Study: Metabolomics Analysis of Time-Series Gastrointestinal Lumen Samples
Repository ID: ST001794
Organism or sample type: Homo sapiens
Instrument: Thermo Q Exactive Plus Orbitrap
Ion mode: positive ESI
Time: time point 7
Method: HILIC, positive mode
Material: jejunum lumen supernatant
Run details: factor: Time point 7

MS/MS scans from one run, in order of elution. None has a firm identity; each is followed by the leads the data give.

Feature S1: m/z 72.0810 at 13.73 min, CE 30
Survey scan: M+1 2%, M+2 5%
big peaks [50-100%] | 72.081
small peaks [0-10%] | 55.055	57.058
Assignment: Neutral losses: NH3 to 55.055. Ion formula C4H10N+; adduct and structure open.

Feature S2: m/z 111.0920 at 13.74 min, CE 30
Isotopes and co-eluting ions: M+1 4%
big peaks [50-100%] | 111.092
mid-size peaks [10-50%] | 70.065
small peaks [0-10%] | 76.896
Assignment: Ion formula C6H11N2+; adduct and structure open. This scan alone may not settle the call.

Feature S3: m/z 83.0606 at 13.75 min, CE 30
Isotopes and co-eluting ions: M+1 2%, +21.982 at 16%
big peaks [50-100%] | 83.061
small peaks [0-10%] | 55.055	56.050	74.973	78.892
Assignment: Neutral losses: HCN to 56.050. Likely formula C4H6N2 ([M+H]+, ion C4H7N2+).

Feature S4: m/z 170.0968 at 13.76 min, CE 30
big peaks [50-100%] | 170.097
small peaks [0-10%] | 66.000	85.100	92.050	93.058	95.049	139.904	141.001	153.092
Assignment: Neutral losses: C6H6 to 92.050. Ion formula C12H12N+; adduct and structure open.

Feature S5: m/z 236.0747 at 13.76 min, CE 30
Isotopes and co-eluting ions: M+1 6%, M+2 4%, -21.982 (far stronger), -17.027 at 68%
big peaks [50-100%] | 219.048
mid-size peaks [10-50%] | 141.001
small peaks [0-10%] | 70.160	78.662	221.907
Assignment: Neutral losses: NH3 to 219.048. Ion formula C12H14NO2S+; adduct and structure open.

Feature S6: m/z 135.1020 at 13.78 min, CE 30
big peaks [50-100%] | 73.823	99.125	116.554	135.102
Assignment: Ion formula C6H15O3+; adduct and structure open. This scan alone may not settle the call. Some main peaks are unassigned, so the spectrum may be mixed.

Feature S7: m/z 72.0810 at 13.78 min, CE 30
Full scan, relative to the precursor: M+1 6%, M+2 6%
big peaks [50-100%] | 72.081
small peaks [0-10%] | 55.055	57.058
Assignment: Neutral losses: NH3 to 55.055. Ion formula C4H10N+; adduct and structure open.

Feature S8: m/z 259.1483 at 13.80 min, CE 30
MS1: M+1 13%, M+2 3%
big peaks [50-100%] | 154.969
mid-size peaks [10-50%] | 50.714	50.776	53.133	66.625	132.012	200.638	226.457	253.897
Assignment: Reads as inorganic or metal-containing ion. This scan alone may not settle the call.

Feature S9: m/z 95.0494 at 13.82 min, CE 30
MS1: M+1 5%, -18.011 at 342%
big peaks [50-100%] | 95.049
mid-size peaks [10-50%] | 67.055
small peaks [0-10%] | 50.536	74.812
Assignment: Neutral losses: CO to 67.055. Tentatively Phenol, Oc1ccccc1 (C6H6O, [M+H]+). This scan alone may not settle the call.
Chance of each structure for C6H6O [M+H]+: 64% Phenol, Oc1ccccc1; 3% bicyclo[2.2.0]hex-5-en-2-one, O=C1CC2C=CC12; 33% not listed

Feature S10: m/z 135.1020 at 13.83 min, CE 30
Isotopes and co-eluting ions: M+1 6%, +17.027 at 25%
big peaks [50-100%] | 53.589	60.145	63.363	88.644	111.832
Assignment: Ion formula probably C6H15O3+. This scan alone may not settle the call. Some main peaks are unassigned, so the spectrum may be mixed.

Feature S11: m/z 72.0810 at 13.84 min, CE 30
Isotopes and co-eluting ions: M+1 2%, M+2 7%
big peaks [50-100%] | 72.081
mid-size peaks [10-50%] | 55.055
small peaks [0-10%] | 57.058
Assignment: Neutral losses: NH3 to 55.055. Ion formula C4H10N+; adduct and structure open.

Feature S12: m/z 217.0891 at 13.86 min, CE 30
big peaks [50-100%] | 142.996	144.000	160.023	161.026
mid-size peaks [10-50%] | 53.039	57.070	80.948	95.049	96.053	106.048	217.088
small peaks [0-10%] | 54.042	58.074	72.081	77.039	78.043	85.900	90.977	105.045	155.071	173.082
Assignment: Neutral losses: C4H8 to 161.026. Fragments with one fitting formula: 95.049 C6H7O+, 57.070 C4H9+, 53.039 C4H5+.

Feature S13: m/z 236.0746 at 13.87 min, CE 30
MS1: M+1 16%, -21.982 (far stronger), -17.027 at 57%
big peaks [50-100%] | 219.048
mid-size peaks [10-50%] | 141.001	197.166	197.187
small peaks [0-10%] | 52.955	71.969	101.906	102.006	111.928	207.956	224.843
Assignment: Neutral losses: NH3 to 219.048. Ion formula probably C12H14NO2S+.

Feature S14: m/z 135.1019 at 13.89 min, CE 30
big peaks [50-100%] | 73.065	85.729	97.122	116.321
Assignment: Ion formula C6H15O3+; adduct and structure open. This scan alone may not settle the call. Some main peaks are unassigned, so the spectrum may be mixed.

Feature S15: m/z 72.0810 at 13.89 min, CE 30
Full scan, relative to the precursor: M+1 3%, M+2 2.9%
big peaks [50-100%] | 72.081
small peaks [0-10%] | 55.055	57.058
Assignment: Neutral losses: NH3 to 55.055. Ion formula C4H10N+; adduct and structure open.

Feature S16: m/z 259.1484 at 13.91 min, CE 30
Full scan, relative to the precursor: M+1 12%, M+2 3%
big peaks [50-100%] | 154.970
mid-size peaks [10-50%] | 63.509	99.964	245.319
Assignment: Reads as inorganic or metal-containing ion. This scan alone may not settle the call.

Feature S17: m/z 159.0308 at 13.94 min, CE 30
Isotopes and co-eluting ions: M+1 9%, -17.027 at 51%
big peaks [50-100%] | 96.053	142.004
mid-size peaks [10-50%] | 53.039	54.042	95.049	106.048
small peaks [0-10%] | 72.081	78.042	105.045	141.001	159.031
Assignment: Neutral losses: NH3 to 142.004. Fragments with one fitting formula: 95.049 C6H7O+, 53.039 C4H5+.

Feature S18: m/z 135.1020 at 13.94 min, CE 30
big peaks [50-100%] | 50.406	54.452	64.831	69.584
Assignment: Ion formula C6H15O3+; adduct and structure open. This scan alone may not settle the call. Some main peaks are unassigned, so the spectrum may be mixed.

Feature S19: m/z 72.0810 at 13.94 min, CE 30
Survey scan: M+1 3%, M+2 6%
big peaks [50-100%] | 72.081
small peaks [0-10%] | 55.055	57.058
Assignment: Neutral losses: NH3 to 55.055. Ion formula C4H10N+; adduct and structure open.

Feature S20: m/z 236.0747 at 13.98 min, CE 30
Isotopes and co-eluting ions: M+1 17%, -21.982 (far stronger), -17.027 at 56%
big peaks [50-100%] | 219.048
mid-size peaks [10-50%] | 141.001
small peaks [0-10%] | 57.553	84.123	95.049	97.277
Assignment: Neutral losses: NH3 to 219.048. C12H10O2S, seen as [M+NH4]+; assigned to Diphenylsulfone, O=S(=O)(c1ccccc1)c1ccccc1.
Chance of each structure for C12H10O2S [M+NH4]+: 95% Diphenylsulfone, O=S(=O)(c1ccccc1)c1ccccc1; 5% not listed

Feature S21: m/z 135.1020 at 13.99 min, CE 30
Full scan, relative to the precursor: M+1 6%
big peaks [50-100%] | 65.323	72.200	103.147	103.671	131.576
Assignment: Ion formula probably C6H15O3+. This scan alone may not settle the call. Some main peaks are unassigned, so the spectrum may be mixed.

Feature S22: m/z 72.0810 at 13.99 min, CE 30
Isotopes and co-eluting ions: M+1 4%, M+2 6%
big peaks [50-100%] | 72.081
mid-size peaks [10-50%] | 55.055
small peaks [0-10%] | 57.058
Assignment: Neutral losses: NH3 to 55.055. Likely formula C4H9N ([M+H]+, ion C4H10N+).
Chance of each structure: 25% Pyrrolidine, C1CCNC1 as [M+H]+; 5% 1-amino-2-methylpropan-2-ol, CC(C)(O)CN as [M+H-H2O]+; 70% not listed
